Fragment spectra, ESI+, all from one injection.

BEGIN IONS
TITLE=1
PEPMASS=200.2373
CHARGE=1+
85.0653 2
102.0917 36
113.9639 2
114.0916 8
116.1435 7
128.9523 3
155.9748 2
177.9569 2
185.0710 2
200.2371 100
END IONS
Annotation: Tentative composition C13H30N+. This scan alone may not settle the call. RT = 0.4 min

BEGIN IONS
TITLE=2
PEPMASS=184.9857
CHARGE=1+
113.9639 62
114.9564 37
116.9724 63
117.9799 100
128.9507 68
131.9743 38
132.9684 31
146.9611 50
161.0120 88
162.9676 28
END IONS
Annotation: Likely inorganic or metal-containing ion. (p = 0.80). RT = 0.4 min

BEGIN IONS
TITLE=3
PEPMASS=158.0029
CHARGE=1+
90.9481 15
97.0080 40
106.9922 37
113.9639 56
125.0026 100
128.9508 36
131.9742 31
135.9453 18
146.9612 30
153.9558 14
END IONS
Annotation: Likely inorganic or metal-containing ion. (p = 0.80). RT = 0.4 min

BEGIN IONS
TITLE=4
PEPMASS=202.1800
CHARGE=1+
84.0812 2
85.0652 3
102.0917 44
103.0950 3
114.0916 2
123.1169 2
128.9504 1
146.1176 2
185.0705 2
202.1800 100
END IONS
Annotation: Tentatively 4-Hydroxy-1-(2-hydroxyethyl)-2,2,6,6-tetramethylpiperidine, CC1(C)CC(O)CC(C)(C)N1CCO (C11H23NO2, [M+H]+). Likely class: Piperidines. (p = 0.69). RT = 0.4 min.
Chance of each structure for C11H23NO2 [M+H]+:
  69% 4-Hydroxy-1-(2-hydroxyethyl)-2,2,6,6-tetramethylpiperidine, CC1(C)CC(O)CC(C)(C)N1CCO
  3% 1-(2-hydroxyethyl)-2,2,5,6-tetramethylpiperidin-4-ol, CC1C(O)CC(C)(C)N(CCO)C1C
  28% other
Fragment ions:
  202.1800 C11H24NO2+ (precursor)
  146.1176 C7H16NO2+ (C4H8 lost)
  123.1169 C9H15+ (C2H9NO2 lost)
  114.0916 C6H12NO+ (C5H12O lost)
  102.0917 C5H12NO+
  85.0652 C5H9O+

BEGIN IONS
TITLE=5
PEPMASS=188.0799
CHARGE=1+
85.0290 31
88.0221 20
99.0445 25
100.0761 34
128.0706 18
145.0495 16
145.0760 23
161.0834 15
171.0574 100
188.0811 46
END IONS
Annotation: Tentative composition C8H11N3NaO+. This ion alone may not settle the call. Some main peaks are unassigned, so the spectrum may be mixed. RT = 0.4 min

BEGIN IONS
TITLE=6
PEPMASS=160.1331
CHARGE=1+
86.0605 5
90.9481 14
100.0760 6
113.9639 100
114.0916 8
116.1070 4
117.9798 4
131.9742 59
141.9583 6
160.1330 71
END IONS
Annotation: Tentative composition C8H18NO2+. This scan alone may not settle the call. Some main peaks are unassigned, so the spectrum may be mixed. RT = 0.4 min

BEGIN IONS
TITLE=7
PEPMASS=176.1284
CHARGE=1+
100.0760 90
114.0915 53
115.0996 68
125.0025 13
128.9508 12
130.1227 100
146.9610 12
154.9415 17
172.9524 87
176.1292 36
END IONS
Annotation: Likely formula C8H17NO3 ([M+H]+, ion C8H18NO3+). (p = 0.81). RT = 0.4 min.
Fragment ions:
  176.1292 C8H18NO3+ (precursor)
  130.1227 C7H16NO+ (CH2O2 lost)
  114.0915 C6H12NO+ (C2H6O2 lost)
  100.0760 C5H10NO+ (C3H8O2 lost)

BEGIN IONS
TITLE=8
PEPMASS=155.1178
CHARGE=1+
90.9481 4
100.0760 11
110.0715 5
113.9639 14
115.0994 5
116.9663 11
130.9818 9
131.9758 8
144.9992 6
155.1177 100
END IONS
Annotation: Likely formula C8H14N2O ([M+H]+, ion C8H15N2O+). RT = 0.4 min

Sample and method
Organism or sample type: Homo sapiens
MS platform: Q Exactive
Preparation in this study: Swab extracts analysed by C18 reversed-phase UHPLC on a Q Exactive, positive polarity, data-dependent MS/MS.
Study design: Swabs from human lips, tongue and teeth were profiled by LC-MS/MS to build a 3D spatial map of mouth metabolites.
Material: mouth swab
Method: C18 RP-UHPLC, Q Exactive, positive mode
Dataset: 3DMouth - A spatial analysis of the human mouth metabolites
Keywords: Human, Swab, Mouth, Teeth
